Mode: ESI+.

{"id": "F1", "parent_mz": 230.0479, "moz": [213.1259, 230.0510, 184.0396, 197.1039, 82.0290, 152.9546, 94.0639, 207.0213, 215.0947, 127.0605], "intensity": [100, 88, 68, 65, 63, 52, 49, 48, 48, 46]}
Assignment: Low-mass fragments fit 82.0290 C4H4NO+. RT = 46 s

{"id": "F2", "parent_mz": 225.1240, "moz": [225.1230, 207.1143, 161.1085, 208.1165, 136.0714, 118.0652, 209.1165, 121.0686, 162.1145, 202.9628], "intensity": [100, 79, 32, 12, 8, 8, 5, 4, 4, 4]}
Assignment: Ion C11H17N2O3+, likely [M+H]+ of C11H16N2O3; structure open. A better scan would help confirm this. RT = 108 s.
Peaks:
- 118.0652 = C8H8N+
- 161.1085 = C10H13N2+
- 207.1143 = C11H15N2O2+
- 225.1230 = C11H17N2O3+ precursor

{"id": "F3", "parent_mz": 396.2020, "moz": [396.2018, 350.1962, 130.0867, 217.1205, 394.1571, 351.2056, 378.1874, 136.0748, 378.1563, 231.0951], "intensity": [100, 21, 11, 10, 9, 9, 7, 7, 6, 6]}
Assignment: Ion formula C20H30NO7+; adduct and structure open. RT = 134 s

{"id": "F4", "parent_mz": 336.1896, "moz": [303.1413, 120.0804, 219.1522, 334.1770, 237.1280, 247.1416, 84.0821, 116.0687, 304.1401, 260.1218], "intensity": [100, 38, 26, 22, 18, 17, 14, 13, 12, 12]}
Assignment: Low-mass fragments fit 120.0804 C8H10N+. RT = 137 s

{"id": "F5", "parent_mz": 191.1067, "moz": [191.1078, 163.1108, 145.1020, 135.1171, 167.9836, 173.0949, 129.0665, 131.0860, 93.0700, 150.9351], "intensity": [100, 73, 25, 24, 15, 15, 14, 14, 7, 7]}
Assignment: Ion C12H15O2+, likely [M+H]+ of C12H14O2; structure open. RT = 159 s

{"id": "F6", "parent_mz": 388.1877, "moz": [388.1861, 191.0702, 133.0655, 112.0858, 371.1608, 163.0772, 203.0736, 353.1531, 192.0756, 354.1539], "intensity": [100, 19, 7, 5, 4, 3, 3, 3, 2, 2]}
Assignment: Losses from the precursor: NH3 to 371.1608. RT = 197 s

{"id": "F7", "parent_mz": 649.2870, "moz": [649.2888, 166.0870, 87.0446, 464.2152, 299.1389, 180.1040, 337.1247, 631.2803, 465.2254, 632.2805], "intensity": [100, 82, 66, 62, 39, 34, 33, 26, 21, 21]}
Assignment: Tentative composition C34H41N4O9+. RT = 200 s.
Peaks:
- 87.0446 = C4H7O2+
- 166.0870 = C9H12NO2+
- 299.1389 = C17H19N2O3+
- 464.2152 = C23H32N2O8+•
- 465.2254 = C23H33N2O8+
- 631.2803 = C34H39N4O8+
- 649.2888 = C34H41N4O9+ precursor

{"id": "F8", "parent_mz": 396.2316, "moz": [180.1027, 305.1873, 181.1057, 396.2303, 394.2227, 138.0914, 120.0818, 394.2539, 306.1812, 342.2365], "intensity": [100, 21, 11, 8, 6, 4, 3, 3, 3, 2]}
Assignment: Ranked ion formulas (unconfirmed): C20H34N3O3S+, score 0.28. RT = 203 s

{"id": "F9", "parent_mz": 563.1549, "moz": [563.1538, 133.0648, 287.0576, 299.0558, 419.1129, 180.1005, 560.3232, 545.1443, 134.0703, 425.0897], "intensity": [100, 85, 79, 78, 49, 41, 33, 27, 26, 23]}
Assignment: Tentative composition C30H27O11+. RT = 206 s.
Peaks:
- 133.0648 = C9H9O+
- 299.0558 = C16H11O6+
- 419.1129 = C24H19O7+
- 425.0897 = C22H17O9+
- 545.1443 = C30H25O10+
- 563.1538 = C30H27O11+ precursor

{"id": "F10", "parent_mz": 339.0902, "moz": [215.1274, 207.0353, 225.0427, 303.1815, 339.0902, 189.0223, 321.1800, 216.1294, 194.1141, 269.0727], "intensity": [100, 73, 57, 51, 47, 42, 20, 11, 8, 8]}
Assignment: Unassigned. RT = 211 s

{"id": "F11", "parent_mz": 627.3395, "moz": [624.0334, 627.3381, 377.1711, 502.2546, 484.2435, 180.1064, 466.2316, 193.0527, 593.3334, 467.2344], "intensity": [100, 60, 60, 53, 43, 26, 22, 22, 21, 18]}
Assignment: Unassigned. RT = 215 s

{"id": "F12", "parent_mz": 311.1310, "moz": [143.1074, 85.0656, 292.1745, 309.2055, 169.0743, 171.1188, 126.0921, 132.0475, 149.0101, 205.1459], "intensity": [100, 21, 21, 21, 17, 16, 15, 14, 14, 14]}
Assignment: Low-mass fragments fit 143.1074 C8H15O2+, 85.0656 C5H9O+. RT = 241 s

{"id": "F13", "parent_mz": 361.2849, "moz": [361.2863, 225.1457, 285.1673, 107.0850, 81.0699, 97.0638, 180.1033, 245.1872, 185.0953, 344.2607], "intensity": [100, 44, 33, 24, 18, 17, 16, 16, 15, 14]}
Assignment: Tentative composition C22H37N2O2+. Another ion of the same compound would help confirm this. RT = 268 s

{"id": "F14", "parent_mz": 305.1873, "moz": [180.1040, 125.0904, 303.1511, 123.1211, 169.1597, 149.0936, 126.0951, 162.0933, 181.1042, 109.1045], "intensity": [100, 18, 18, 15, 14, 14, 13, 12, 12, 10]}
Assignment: Low-mass fragments fit 169.1597 C11H21O+. RT = 274 s

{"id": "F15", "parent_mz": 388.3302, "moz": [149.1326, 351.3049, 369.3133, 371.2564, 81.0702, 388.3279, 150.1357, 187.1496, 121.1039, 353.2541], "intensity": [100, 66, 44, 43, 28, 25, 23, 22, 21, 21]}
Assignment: Low-mass fragments fit 149.1326 C11H17+, 81.0702 C6H9+. RT = 315 s

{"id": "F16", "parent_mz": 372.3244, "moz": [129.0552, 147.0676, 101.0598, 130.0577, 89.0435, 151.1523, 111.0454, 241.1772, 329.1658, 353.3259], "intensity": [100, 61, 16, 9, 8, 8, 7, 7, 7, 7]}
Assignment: Low-mass fragments fit 129.0552 C6H9O3+, 101.0598 C5H9O2+. RT = 505 s

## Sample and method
Organism or sample type: Homo sapiens
Instrument: maXis
Study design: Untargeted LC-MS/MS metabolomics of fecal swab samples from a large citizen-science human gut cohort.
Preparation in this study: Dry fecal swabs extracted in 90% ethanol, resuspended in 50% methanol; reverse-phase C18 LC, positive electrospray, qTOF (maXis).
Clinical group: unhealthy (not otherwise specified)
Material: feces
Extract: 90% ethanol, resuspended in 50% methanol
Data set: AmericanGut3K dataset
MassIVE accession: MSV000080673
